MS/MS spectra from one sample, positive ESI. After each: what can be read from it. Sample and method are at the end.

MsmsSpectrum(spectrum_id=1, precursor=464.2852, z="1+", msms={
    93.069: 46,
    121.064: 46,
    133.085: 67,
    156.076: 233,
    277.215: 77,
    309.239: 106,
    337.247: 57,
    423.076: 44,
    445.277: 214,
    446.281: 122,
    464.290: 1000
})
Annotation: The ion is C22H42NO9+. A better scan would help confirm this. Retention 368 s.

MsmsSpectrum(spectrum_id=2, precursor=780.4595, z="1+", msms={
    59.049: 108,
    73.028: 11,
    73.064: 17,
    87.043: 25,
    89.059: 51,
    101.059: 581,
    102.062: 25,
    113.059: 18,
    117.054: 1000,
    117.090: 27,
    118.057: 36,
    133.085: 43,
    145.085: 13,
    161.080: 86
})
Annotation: Fragments with one fitting formula: 161.080 C7H13O4+, 117.054 C5H9O3+, 101.059 C5H9O2+, 89.059 C4H9O2+, 59.049 C3H7O+. No formula scored well. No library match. Retention 373 s.

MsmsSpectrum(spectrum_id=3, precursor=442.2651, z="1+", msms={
    59.049: 24,
    73.064: (250, "C4H9O+"),
    87.044: 17,
    99.044: 15,
    103.075: 21,
    115.075: 26,
    117.054: (264, "C5H9O3+"),
    117.091: 15,
    131.070: (1000, "C6H11O3+"),
    145.085: (338, "C7H13O3+"),
    175.096: (67, "C8H15O4+"),
    256.154: 20,
    274.165: 18,
    410.270: 12,
    431.997: 51,
    433.000: 17
})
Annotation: Likely formula C19H36O10 ([M+NH4]+, ion C19H40NO10+). Retention 381 s.

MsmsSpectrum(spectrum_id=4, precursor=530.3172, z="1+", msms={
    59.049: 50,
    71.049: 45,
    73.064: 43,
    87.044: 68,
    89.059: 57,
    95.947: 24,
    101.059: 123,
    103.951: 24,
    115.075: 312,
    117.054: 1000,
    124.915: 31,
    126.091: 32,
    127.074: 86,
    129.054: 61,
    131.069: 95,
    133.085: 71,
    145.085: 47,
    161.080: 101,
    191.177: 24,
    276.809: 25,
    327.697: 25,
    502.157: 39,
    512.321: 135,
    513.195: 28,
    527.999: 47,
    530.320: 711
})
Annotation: Fragments with one fitting formula: 133.085 C6H13O3+, 131.069 C6H11O3+, 129.054 C6H9O3+, 127.074 C7H11O2+, 117.054 C5H9O3+, 115.075 C6H11O2+, 101.059 C5H9O2+, 89.059 C4H9O2+, 87.044 C4H7O2+, 59.049 C3H7O+. Formula candidates: C23H48NO12+, score 0.50. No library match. Retention 381 s.

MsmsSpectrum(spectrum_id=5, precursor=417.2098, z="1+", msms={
    289.125: 18,
    345.187: (377, "C15H30NaO7+ (C3H4O2 lost)"),
    407.995: 5,
    417.205: (1000, "precursor")
})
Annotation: Likely formula C18H34O9 ([M+Na]+, ion C18H34NaO9+). A better scan would help confirm this. Retention 382 s.
Ranked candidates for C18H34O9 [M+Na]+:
C=CCOCCOCCOCCOCCOCCOCCOCCC(=O)O, p=0.17
not listed, p=0.83

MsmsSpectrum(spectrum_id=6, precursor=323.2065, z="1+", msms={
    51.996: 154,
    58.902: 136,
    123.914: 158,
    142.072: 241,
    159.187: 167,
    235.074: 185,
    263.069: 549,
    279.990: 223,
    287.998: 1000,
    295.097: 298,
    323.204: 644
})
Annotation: The ion is C15H31O7+. This ion alone may not settle the call. Retention 392 s.

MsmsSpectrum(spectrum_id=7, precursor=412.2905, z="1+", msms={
    65.958: 213,
    98.136: 203,
    99.043: (511, "C5H7O2+"),
    101.059: (245, "C5H9O2+"),
    112.045: 212,
    112.075: 285,
    115.075: (427, "C6H11O2+"),
    117.054: (1000, "C5H9O3+"),
    163.111: (228, "C11H15O+"),
    170.928: 248,
    173.132: (391, "C13H17+"),
    173.814: 231,
    201.126: (516, "C14H17O+"),
    219.137: (492, "C14H19O2+"),
    224.129: 247,
    296.285: 225,
    330.225: (640, "C17H32NO5+ (C2H10O3 lost)"),
    352.154: 351,
    394.199: 315,
    394.240: 513,
    396.206: 241,
    408.001: 308
})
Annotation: The ion is C19H42NO8+. Likely class: Fatty Acyls. A better scan would help confirm this. Retention 399 s.

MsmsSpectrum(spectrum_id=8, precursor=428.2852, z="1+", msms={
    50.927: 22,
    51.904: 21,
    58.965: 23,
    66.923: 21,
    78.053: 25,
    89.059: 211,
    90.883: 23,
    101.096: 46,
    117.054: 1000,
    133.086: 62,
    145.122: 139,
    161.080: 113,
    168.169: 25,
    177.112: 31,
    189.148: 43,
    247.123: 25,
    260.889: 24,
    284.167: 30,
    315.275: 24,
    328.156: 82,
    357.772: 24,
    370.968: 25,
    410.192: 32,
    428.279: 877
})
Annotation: Formula candidates: C19H42NO9+, score 0.56. Under C19H42NO9+: assigned ions: 189.148 C10H21O3+, 161.080 C7H13O4+, 145.122 C8H17O2+, 133.086 C6H13O3+, 117.054 C5H9O3+, 101.096 C6H13O+, 89.059 C4H9O2+. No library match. Retention 404 s.

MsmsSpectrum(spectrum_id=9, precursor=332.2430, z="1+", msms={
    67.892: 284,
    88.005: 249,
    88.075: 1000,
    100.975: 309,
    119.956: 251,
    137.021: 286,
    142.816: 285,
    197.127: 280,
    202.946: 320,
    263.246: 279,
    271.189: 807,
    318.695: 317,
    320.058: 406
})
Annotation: Tentative composition C17H34NO5+. A better scan would help confirm this. Retention 407 s.

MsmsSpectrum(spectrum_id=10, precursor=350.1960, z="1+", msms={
    99.043: (1000, "C5H7O2+"),
    158.117: 17,
    171.065: 34,
    291.158: (160, "C17H23O4+ (C2H5NO lost)"),
    318.138: 10,
    318.170: 33,
    318.206: 47,
    332.224: 16
})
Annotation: Tentative composition C19H28NO5+. Retention 409 s.

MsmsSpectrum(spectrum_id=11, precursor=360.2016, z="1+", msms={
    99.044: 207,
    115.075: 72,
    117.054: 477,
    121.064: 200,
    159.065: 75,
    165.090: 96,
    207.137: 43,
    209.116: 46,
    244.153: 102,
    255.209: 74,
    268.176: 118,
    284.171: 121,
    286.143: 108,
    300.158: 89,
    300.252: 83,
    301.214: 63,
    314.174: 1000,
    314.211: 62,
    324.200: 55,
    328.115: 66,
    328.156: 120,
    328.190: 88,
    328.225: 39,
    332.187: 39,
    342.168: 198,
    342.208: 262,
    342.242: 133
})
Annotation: The ion is C17H30NO7+. A better scan would help confirm this. Retention 415 s.

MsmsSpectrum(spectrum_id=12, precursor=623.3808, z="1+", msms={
    126.091: 12,
    180.101: 20,
    194.117: 15,
    317.185: 17,
    373.211: (334, "C21H29N2O4+"),
    374.214: 125,
    375.217: 14,
    498.295: 1000,
    499.298: 549,
    499.358: 10,
    500.301: 100,
    623.379: (182, "precursor")
})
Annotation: Tentative composition C35H51N4O6+. Retention 424 s.

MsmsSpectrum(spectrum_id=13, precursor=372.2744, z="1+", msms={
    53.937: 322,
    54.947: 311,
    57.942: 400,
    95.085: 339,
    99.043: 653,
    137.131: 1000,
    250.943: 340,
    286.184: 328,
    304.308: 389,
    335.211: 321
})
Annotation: Tentative composition C20H38NO5+. Retention 447 s.

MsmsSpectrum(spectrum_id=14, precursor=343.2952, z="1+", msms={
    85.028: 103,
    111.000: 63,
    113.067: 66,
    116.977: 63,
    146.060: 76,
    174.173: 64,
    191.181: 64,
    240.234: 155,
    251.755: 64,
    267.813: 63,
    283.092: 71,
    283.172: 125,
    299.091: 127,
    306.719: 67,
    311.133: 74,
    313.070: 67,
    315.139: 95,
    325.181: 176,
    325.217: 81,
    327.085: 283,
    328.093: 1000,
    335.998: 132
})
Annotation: Tentative composition C19H39N2O3+. Retention 455 s.

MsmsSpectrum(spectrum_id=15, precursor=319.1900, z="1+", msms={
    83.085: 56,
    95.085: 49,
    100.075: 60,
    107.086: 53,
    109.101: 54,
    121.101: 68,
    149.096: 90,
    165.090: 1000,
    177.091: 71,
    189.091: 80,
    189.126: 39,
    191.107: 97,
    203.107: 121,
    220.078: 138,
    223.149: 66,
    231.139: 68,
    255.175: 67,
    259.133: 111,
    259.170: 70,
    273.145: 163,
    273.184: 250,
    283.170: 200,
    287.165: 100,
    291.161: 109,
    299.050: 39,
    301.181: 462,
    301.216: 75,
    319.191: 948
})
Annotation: The ion is C19H27O4+. Retention 458 s.

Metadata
Source given for the study: environmental samples
MS platform: LTQ Orbitrap Elite
Sample: method: LC-MS/MS positive mode, LTQ Orbitrap Elite; setting: river water (Tijuana River); material: seawater or river water; extract: PPL solid-phase extraction; latitude and longitude as deposited: 32.55 N, 117.08 W; site: Tijuana River
Project: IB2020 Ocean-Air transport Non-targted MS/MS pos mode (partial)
